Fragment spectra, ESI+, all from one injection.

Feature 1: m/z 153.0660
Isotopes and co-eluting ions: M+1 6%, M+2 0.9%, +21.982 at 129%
strong (>30%): 136.0394 [C7H6NO2+ loss of NH3] 153.0660 [C7H9N2O2+ precursor]
medium (5-30%): 84.9596 97.0649 [C6H9O+ loss of CN2O] 104.9485
weak (<5%): 69.0332 69.0699 88.9528 91.9404 92.0494 93.0699 95.0850 106.9635 107.0856 108.0442 109.1014 121.0076 135.1159
Assignment: Likely N1-Methyl-4-pyridone-3-carboxamide, Cn1ccc(=O)c(C(N)=O)c1 (C7H8N2O2, [M+H]+). Estimated probability 0.72. RT = 156 s Energy setting: 32.
Ranked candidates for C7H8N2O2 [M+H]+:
- N1-Methyl-4-pyridone-3-carboxamide, Cn1ccc(=O)c(C(N)=O)c1 0.72
- none of these 0.28

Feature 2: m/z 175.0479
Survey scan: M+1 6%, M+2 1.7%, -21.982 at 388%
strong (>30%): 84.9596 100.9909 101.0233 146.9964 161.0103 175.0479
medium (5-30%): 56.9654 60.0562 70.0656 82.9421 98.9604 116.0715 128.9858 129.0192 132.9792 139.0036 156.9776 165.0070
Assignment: Composition C7H8N2NaO2+; not identified further. Another ion of the same compound would help confirm this. Much of the strong signal is not assigned to this ion. RT = 159 s Energy setting: 32.

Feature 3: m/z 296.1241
strong (>30%): 85.0396 [C3H5N2O+] 87.0553 [C3H7N2O+] 136.0760 [C8H10NO+] 165.0548 [C9H9O3+] 182.0810 [C9H12NO3+] 216.0656 [C12H10NO3+ loss of CH8N2O2] 237.0872 [C11H13N2O4+ loss of C2H5NO] 262.0710 279.0977 [C13H15N2O5+ loss of NH3]
medium (5-30%): 84.0445 [C4H6NO+] 84.0810 [C5H10N+] 107.0491 [C7H7O+] 123.0438 [C7H7O2+] 191.0817 [C10H11N2O2+] 198.0544 [C12H8NO2+ loss of CH10N2O3] 250.1175 261.0863 [C13H13N2O4+ loss of H2O + NH3] 296.1238 [C13H18N3O5+ precursor]
Assignment: Composition C13H18N3O5+; not identified further. Estimated probability 1.00. The spectrum may be mixed. RT = 159 s Energy setting: 32.

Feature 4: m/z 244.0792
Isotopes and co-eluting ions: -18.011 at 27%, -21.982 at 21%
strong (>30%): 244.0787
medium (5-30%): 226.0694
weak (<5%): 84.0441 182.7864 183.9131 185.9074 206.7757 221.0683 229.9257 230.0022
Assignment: Ion C8H15NNaO6+, likely [M+Na]+ of C8H15NO6; structure open. RT = 159 s Energy setting: 32.

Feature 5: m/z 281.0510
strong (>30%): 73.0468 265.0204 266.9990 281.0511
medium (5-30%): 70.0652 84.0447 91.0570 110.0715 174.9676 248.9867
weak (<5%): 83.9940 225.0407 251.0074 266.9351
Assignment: Likely siloxane background ion. Estimated probability 0.95. The spectrum may be mixed. RT = 159 s Energy setting: 32.

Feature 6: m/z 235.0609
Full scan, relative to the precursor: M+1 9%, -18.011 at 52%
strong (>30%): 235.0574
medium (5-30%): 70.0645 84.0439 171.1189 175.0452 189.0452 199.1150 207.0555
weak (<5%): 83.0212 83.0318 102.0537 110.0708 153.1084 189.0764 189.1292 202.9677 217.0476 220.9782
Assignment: Unassigned. RT = 159 s Energy setting: 32.

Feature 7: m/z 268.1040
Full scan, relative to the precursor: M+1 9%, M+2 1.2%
strong (>30%): 136.0619 [C5H6N5+]
medium (5-30%): 268.1037 [C10H14N5O4+ precursor]
weak (<5%): 104.8665 129.0516 136.0375
Assignment: Ion formula probably C10H14N5O4+. Estimated probability 0.89. RT = 160 s Energy setting: 32.
Ranked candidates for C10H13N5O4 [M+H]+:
- 2-(hydroxymethyl)-5-(2-imino-1H-purin-9-yl)oxolane-3,4-diol, N=c1nc2c(c[nH]1)ncn2C1OC(CO)C(O)C1O 0.14
- Adenosine, Nc1ncnc2c1ncn2C1OC(CO)C(O)C1O 0.07
- 2-(6-aminopurin-9-yl)-5-methoxyoxolane-3,4-diol, COC1OC(n2cnc3c(N)ncnc32)C(O)C1O 0.06
- none of these 0.73

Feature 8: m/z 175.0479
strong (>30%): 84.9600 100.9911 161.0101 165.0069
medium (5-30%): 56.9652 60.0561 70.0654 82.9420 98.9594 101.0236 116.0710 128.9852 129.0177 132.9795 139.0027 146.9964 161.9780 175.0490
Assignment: Composition C7H8N2NaO2+; not identified further. Another ion of the same compound would help confirm this. Much of the strong signal is not assigned to this ion. The spectrum may be mixed. RT = 163 s Energy setting: 32.

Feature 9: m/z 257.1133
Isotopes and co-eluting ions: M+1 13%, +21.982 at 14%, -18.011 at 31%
strong (>30%): 240.0867 [C11H14NO5+ loss of NH3] 257.1129 [C11H17N2O5+ precursor]
medium (5-30%): 108.0448 [C6H6NO+] 125.0713 [C6H9N2O+]
weak (<5%): 70.0288 [C3H4NO+] 70.0655 [C4H8N+] 82.0649 [C5H8N+] 84.0442 [C4H6NO+] 84.0804 [C5H10N+] 97.0279 [C5H5O2+] 110.0718 129.1020 [C6H13N2O+] 149.0232 [C8H5O3+] 162.8994 226.7435 239.1501 240.0328 240.1404
Assignment: Tentatively 1-(beta-Ribofuranosyl)-1,4-dihydronicotinamide, NC(=O)C1=CN(C2OC(CO)C(O)C2O)C=CC1 (C11H16N2O5, [M+H]+). Estimated probability 0.56. RT = 163 s Energy setting: 32.
Ranked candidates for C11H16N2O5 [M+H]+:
- 1-(beta-Ribofuranosyl)-1,4-dihydronicotinamide, NC(=O)C1=CN(C2OC(CO)C(O)C2O)C=CC1 0.56
- NC(=O)C1=CN(C2(O)COC(CO)C2O)C=CC1 0.03
- none of these 0.41

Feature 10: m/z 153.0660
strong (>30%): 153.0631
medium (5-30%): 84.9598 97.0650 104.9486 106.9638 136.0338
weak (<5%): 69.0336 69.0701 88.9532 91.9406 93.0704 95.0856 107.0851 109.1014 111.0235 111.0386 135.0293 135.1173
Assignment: Fragments with one fitting formula: 97.0650 C6H9O+, 69.0701 C5H9+, 69.0336 C4H5O+. The spectrum may be mixed. RT = 164 s Energy setting: 32.

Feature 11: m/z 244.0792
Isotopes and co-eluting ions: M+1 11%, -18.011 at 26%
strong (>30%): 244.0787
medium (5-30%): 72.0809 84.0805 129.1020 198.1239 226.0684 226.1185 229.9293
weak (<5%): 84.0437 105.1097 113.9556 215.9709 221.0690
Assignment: Composition C8H15NNaO6+; not identified further. A better scan would help confirm this. RT = 166 s Energy setting: 32.

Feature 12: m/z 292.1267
strong (>30%): 159.0280 [C4H5N3O4+•] 160.0303 247.1053 [C11H16N2NaO3+ loss of CH3NO] 292.1268 [C12H19N3NaO4+ precursor]
medium (5-30%): 84.0445 [C4H6NO+]
weak (<5%): 90.9476 102.0553 110.0719 121.0281 159.0512 159.9942 167.0330 231.1109 [C11H16N2NaO2+ loss of CH3NO2] 261.0876 261.8888 264.9668 274.0925 284.0913
Assignment: Composition C12H19N3NaO4+; not identified further. Another ion of the same compound would help confirm this. Estimated probability 0.94. The spectrum may be mixed. RT = 167 s Energy setting: 32.

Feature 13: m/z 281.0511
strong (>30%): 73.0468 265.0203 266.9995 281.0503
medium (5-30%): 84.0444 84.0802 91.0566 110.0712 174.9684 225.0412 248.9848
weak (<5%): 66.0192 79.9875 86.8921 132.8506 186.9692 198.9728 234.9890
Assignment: Likely siloxane background ion. Estimated probability 0.95. The spectrum may be mixed. RT = 168 s Energy setting: 32.

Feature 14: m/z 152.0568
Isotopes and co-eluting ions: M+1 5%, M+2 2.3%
strong (>30%): 152.0565 [C5H6N5O+ precursor]
medium (5-30%): 84.9596 135.0293 [C5H3N4O+ loss of NH3]
weak (<5%): 65.9936 107.0492 110.0350 [C4H4N3O+ loss of CH2N2]
Assignment: Ion formula probably C5H6N5O+. Estimated probability 0.54. RT = 168 s Energy setting: 32.

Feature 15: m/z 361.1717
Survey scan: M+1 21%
strong (>30%): 110.0715 [C5H8N3+] 133.0610 [C4H9N2O3+] 201.1234 [C9H17N2O3+]
medium (5-30%): 70.0289 [C3H4NO+] 72.0808 [C4H10N+] 84.0806 [C5H10N+] 86.0967 [C5H12N+] 87.0552 [C3H7N2O+] 88.0395 [C3H6NO2+] 111.0750 141.1022 [C7H13N2O+] 156.1032 164.1178 [C9H14N3+] 209.1391 210.1423 229.1191 [C10H17N2O4+] 253.0914 335.1491
Assignment: [M+H]+ of C14H24N4O7; a weak lead is Asn-Leu-Asp, CC(C)CC(NC(=O)C(N)CC(N)=O)C(=O)NC(CC(=O)O)C(=O)O or something close to it. Estimated probability 0.50. RT = 168 s Energy setting: 32.

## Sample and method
Instrument: Thermo Q Exactive HF-X Orbitrap
Sample: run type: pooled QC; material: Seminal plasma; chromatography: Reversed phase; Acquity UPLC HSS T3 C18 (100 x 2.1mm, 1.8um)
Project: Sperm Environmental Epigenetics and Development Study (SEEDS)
